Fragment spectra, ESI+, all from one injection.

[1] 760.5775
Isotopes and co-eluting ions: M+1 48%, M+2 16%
DOMINANT [over 70%]: 89.060 [C4H9O2+]	133.086 [C6H13O3+]. MAJOR [30 to 70%]: 181.039	334.413	511.658.
Annotation: Ion formula probably C38H82NO13+. Confidence 0.62. Eluted at 24.1 min. Collision energy 30.
Candidates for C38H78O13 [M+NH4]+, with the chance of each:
CCCCCCCCCCCCCCOCCOCCOCCOCCOCCOCCOCCOCCOCCOCCOCCOCCO, p=18%
CCCCCCCCOCCOCCOCCOCCOCCOCCOCCOCCOCCOCCOCCOCCOCCCCCC, p=3%
CCCCCCCOCCOCCOCCOCCOCCOCCOCCOCCOCCOCCOCCOCCOCCCCCCC, p=3%
not listed, p=76%

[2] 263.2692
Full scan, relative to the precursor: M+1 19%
DOMINANT [over 70%]: 132.138 [C7H18NO+]. MINOR [10 to 30%]: 146.154 [C8H20NO+]. TRACE [up to 10%]: 118.122.
Annotation: Ion formula probably C14H35N2O2+. This scan alone may not settle the call. Confidence 0.73. Eluted at 24.1 min. Collision energy 30.

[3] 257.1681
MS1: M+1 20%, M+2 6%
DOMINANT [over 70%]: 257.167 [C13H25N2OS+ precursor]. MINOR [10 to 30%]: 175.090 [C7H15N2OS+]. TRACE [up to 10%]: 57.897.
Annotation: Ion formula probably C13H25N2OS+. This scan alone may not settle the call. Confidence 0.70. Eluted at 24.1 min. Collision energy 30.

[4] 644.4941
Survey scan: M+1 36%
DOMINANT [over 70%]: 89.059 [C4H9O2+]	133.086 [C6H13O3+]. MINOR [10 to 30%]: 89.971	101.862	121.894	132.823	177.113 [C8H17O4+]	411.421	640.504.
Annotation: Tentatively CCCCCCCCCCCCOCCOCCOCCOCCOCCOCCOCCOCCOCCOCCO or a related isomer (C32H66O11, [M+NH4]+). Class: Organooxygen compounds. Confidence 0.56. Eluted at 24.1 min. Collision energy 30.
Candidates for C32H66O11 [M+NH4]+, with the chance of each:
CCCCCCCCCCCCOCCOCCOCCOCCOCCOCCOCCOCCOCCOCCO, p=56%
CCCCCCCCCCCCC(O)COCCOCCOCCOCCOCCOCCOCCOCCOCCO, p=4%
not listed, p=40%

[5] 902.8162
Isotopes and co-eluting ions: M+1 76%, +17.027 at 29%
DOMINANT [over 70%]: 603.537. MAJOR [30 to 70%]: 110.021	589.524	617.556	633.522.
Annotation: The ion is C57H108NO6+. Eluted at 24.1 min. Collision energy 30.

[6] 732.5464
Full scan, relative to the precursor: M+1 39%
DOMINANT [over 70%]: 89.060 [C4H9O2+]	133.086 [C6H13O3+]. MAJOR [30 to 70%]: 204.039	455.019	615.776.
Annotation: Ion C36H78NO13+, likely [M+NH4]+ of C36H74O13; structure open. Confidence 0.72. Eluted at 24.1 min. Collision energy 30.
Candidates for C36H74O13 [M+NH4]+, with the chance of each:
CCCCCCCCCCCCOCCOCCOCCOCCOCCOCCOCCOCCOCCOCCOCCOCCO, p=26%
not listed, p=74%

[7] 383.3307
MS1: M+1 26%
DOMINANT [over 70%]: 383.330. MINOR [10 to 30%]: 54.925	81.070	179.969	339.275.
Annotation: Ion formula probably C27H43O+. Eluted at 24.1 min. Collision energy 30.

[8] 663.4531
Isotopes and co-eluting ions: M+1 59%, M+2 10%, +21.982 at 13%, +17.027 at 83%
DOMINANT [over 70%]: 495.265 [C30H40O4P+]. MAJOR [30 to 70%]: 551.327 [C34H48O4P+]. MINOR [10 to 30%]: 439.204	607.387	663.463. TRACE [up to 10%]: 79.868	168.141	488.794	496.271	552.332	607.286.
Annotation: [M+H]+ of C42H63O4P, probably Tris(2,4-di-tert-butylphenyl)phosphate, CC(C)(C)c1ccc(OP(=O)(Oc2ccc(C(C)(C)C)cc2C(C)(C)C)Oc2ccc(C(C)(C)C)cc2C(C)(C)C)c(C(C)(C)C)c1. Class: Organic phosphoric acids and derivatives. Confidence 0.82. Eluted at 24.1 min. Collision energy 30.
Candidates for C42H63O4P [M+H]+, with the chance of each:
Tris(2,4-di-tert-butylphenyl)phosphate, CC(C)(C)c1ccc(OP(=O)(Oc2ccc(C(C)(C)C)cc2C(C)(C)C)Oc2ccc(C(C)(C)C)cc2C(C)(C)C)c(C(C)(C)C)c1, p=82%
not listed, p=18%

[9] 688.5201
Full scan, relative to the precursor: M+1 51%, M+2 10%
DOMINANT [over 70%]: 89.060 [C4H9O2+]	133.086 [C6H13O3+]. MAJOR [30 to 70%]: 177.112 [C8H17O4+]. MINOR [10 to 30%]: 121.118.
Annotation: Tentatively CCCCCCCCCCCCOCCOCCOCCOCCOCCOCCOCCOCCOCCOCCOCCO or a related isomer (C34H70O12, [M+NH4]+). Confidence 0.69. Eluted at 24.1 min. Collision energy 30.
Candidates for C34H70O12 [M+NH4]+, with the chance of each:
CCCCCCCCCCCCOCCOCCOCCOCCOCCOCCOCCOCCOCCOCCOCCO, p=69%
not listed, p=31%

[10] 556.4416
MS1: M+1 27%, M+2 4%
DOMINANT [over 70%]: 89.059 [C4H9O2+]	133.086 [C6H13O3+]. MINOR [10 to 30%]: 177.112 [C8H17O4+]	202.059	371.228 [C16H35O9+].
Annotation: [M+NH4]+ of C28H58O9; probably Octaethylene glycol monododecyl ether, CCCCCCCCCCCCOCCOCCOCCOCCOCCOCCOCCOCCO or a near isomer. Class: Organooxygen compounds. Confidence 0.75. Eluted at 24.1 min. Collision energy 30.
Candidates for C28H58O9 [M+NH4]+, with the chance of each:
Octaethylene glycol monododecyl ether, CCCCCCCCCCCCOCCOCCOCCOCCOCCOCCOCCOCCO, p=75%
not listed, p=25%

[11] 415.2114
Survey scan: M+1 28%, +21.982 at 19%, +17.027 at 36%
DOMINANT [over 70%]: 119.085 [C9H11+]. MINOR [10 to 30%]: 52.078	69.015	150.172.
Annotation: Ion formula probably C24H31O6+. Confidence 0.89. Eluted at 24.1 min. Collision energy 30.
Candidates, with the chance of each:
Schizandrin, COc1cc2c(c(OC)c1OC)-c1c(cc(OC)c(OC)c1OC)CC(C)(O)C(C)C2 as [M+H-H2O]+, p=26%
Dimethyldibenzylidene sorbitol, Cc1ccc(C2OC3COC(c4ccc(C)c(C)c4)OC3C(C(O)CO)O2)cc1C as [M+H]+, p=5%
CCc1ccc(C2OC3COC(c4ccc(CC)cc4)OC3C(C(O)CO)O2)cc1 as [M+H]+, p=4%
not listed, p=65%

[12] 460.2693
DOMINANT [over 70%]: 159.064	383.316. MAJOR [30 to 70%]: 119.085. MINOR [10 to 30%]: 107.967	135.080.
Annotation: Small ions: 135.080 C9H11O+, 119.085 C9H11+. No formula scored well. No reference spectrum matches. The spectrum may be mixed. Eluted at 24.1 min. Collision energy 30.

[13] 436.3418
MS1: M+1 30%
DOMINANT [over 70%]: 149.023 [C8H5O3+]. MINOR [10 to 30%]: 71.085 [C5H11+]	167.034 [C8H7O4+]. TRACE [up to 10%]: 57.070 [C4H9+]	113.132.
Annotation: Ion C26H46NO4+, likely [M+NH4]+ of C26H42O4; structure open. Class: Benzene and substituted derivatives. Confidence 0.93. Eluted at 24.1 min. Collision energy 30.
Candidates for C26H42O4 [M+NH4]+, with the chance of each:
Dinonyl phthalate, CCCCCCCCCOC(=O)c1ccccc1C(=O)OCCCCCCCCC, p=11%
Octyl decyl phthalate, CCCCCCCCCCOC(=O)c1ccccc1C(=O)OCCCCCCCC, p=5%
1-O-heptyl 2-O-undecyl benzene-1,2-dicarboxylate, CCCCCCCCCCCOC(=O)c1ccccc1C(=O)OCCCCCCC, p=4%
bis(2-ethylheptyl) benzene-1,2-dicarboxylate, CCCCCC(CC)COC(=O)c1ccccc1C(=O)OCC(CC)CCCCC, p=3%
not listed, p=77%

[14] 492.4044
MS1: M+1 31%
DOMINANT [over 70%]: 102.127 [C6H16N+]. TRACE [up to 10%]: 103.131.
Annotation: Ion formula probably C30H54NO4+. Confidence 0.85. Eluted at 24.1 min. Collision energy 30.

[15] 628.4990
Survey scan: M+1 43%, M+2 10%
DOMINANT [over 70%]: 89.060 [C4H9O2+]	133.086 [C6H13O3+]. MAJOR [30 to 70%]: 177.112 [C8H17O4+]. MINOR [10 to 30%]: 260.740.
Annotation: Tentatively CCCCCCCCCCCCCCOCCOCCOCCOCCOCCOCCOCCOCCOCCO or a related isomer (C32H66O10, [M+NH4]+). Class: Organooxygen compounds. Confidence 0.65. Eluted at 24.1 min. Collision energy 30.
Candidates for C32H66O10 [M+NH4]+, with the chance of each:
CCCCCCCCCCCCCCOCCOCCOCCOCCOCCOCCOCCOCCOCCO, p=65%
not listed, p=35%

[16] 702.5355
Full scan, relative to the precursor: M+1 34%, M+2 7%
DOMINANT [over 70%]: 89.060 [C4H9O2+]	133.086 [C6H13O3+]. MAJOR [30 to 70%]: 177.112 [C8H17O4+]. MINOR [10 to 30%]: 96.985	176.066	237.176	482.446.
Annotation: Ion C35H76NO12+, likely [M+NH4]+ of C35H72O12; structure open. Class: Organooxygen compounds. Confidence 0.82. Eluted at 24.1 min. Collision energy 30.
Candidates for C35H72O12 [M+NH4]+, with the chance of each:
CCCCCCCCCCCCCOCCOCCOCCOCCOCCOCCOCCOCCOCCOCCOCCO, p=46%
CC(C)CCCCCCCCCCOCCOCCOCCOCCOCCOCCOCCOCCOCCOCCOCCO, p=4%
not listed, p=50%

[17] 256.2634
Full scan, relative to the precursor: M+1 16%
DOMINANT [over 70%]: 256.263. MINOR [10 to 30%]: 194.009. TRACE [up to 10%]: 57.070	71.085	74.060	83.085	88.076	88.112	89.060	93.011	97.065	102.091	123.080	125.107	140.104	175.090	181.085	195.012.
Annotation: Ion formula probably C16H34NO+. Eluted at 24.1 min. Collision energy 30.

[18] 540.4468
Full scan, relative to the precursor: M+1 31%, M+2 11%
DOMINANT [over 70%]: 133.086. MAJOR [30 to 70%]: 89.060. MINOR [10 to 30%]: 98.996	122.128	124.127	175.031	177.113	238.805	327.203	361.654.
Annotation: Ion formula probably C28H62NO8+. This spectrum alone may not be enough to confirm it. Confidence 0.81. Eluted at 24.1 min. Collision energy 30.
Candidates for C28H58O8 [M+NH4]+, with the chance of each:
CCCCCCCCCCCCCCOCCOCCOCCOCCOCCOCCOCCO, p=38%
not listed, p=62%

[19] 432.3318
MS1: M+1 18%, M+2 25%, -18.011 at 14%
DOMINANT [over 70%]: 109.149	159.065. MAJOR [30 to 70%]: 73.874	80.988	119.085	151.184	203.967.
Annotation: The ion is C23H46NO6+. This scan alone may not settle the call. Much of the strong signal is not assigned to this ion. Eluted at 24.1 min. Collision energy 30.

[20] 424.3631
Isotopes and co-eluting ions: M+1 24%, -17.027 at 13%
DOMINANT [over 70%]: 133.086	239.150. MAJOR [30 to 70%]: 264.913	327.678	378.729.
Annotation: Tentatively Laureth-5, CCCCCCCCCCCCOCCOCCOCCOCCOCCO or a related isomer (C22H46O6, [M+NH4]+). Eluted at 24.1 min. Collision energy 30.

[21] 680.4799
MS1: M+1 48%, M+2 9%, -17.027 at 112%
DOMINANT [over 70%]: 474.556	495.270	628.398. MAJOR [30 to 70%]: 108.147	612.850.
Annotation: Ion formula probably C42H67NO4P+. This scan alone may not settle the call. Much of the strong signal is not assigned to this ion. Eluted at 24.1 min. Collision energy 30.

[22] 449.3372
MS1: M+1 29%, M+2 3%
DOMINANT [over 70%]: 59.060 [C2H7N2+]. TRACE [up to 10%]: 60.081	88.112.
Annotation: Ion formula probably C26H45N2O4+. Confidence 0.77. Eluted at 24.1 min. Collision energy 30.

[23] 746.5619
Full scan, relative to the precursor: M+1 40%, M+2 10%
DOMINANT [over 70%]: 89.060 [C4H9O2+]	133.086 [C6H13O3+]. MINOR [10 to 30%]: 282.355	569.508.
Annotation: Ion C37H80NO13+, likely [M+NH4]+ of C37H76O13; structure open. Confidence 0.72. Eluted at 24.1 min. Collision energy 30.
Candidates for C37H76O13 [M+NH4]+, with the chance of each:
CCCCCCCCCCCCCOCCOCCOCCOCCOCCOCCOCCOCCOCCOCCOCCOCCO, p=18%
not listed, p=82%

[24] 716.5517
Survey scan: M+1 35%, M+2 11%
DOMINANT [over 70%]: 89.060 [C4H9O2+]	133.086 [C6H13O3+]. MINOR [10 to 30%]: 158.918	317.383.
Annotation: Ion C36H78NO12+, likely [M+NH4]+ of C36H74O12; structure open. Confidence 0.72. Eluted at 24.1 min. Collision energy 30.

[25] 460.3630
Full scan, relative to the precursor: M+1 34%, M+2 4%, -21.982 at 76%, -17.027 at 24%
DOMINANT [over 70%]: 159.065 [C7H11O4+]. MAJOR [30 to 70%]: 119.086 [C9H11+]	383.317. MINOR [10 to 30%]: 59.060	65.891	82.054	123.116 [C9H15+]	284.946	320.698.
Annotation: Ion formula probably C25H50NO6+. Eluted at 24.2 min. Collision energy 30.

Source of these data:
MS platform: Thermo Orbitrap ID-X Tribrid
Sample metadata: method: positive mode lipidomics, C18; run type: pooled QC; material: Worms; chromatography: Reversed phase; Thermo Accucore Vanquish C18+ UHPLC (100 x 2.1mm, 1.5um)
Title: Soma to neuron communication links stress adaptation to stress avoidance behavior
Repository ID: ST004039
